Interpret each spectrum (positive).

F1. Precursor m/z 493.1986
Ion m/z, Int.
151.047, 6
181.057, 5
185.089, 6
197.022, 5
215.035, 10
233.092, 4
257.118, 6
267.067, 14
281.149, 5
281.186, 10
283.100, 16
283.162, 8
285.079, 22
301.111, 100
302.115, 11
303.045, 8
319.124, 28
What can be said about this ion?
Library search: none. Tentative formulas, best first: C27H29N2O7+, score 0.09. Elutes at 3.8 min.

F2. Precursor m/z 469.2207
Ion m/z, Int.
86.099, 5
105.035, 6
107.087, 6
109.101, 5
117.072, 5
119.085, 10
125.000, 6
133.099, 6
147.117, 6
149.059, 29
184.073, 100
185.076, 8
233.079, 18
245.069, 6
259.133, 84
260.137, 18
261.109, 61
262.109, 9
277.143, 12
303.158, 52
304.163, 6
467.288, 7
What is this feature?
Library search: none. Tentative formulas, best first: C25H34NaO7+, score 0.11. Fragments with one fitting formula: 107.087 C8H11+, 86.099 C5H12N+. Elutes at 5.8 min.

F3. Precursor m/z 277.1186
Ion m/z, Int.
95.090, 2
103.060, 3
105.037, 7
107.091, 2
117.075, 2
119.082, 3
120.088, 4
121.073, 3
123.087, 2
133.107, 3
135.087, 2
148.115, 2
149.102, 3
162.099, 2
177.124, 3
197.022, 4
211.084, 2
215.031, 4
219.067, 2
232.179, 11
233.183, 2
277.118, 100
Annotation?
Best ion formula, uncertain: C14H17N2O4+. This spectrum alone may not be enough to confirm it. Elutes at 3.9 min.

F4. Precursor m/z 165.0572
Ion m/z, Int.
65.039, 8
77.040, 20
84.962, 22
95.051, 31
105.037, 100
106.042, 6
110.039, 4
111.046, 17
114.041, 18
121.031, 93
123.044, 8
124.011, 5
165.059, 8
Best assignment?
Composition C9H9O3+; not identified further. Some main peaks are unassigned, so the spectrum may be mixed. Elutes at 5.3 min.

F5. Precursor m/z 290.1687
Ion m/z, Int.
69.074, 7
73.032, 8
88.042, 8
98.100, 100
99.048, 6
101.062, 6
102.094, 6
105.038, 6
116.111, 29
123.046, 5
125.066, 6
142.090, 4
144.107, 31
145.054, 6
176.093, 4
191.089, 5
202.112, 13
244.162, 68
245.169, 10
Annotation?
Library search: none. No formula scored well. Mass differences fit CH2O2 to 244.162. Fragments with one fitting formula: 102.094 C5H12NO+. Elutes at 2.7 min.

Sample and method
Source: Homo sapiens
Mass spectrometer: maXis
Preparation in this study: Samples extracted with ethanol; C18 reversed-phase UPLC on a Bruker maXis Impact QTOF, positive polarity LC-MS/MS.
Method: C18 RP-UPLC maXis Impact positive mode
Material: oral cavity swab
Clinical group: healthy late preterm infant
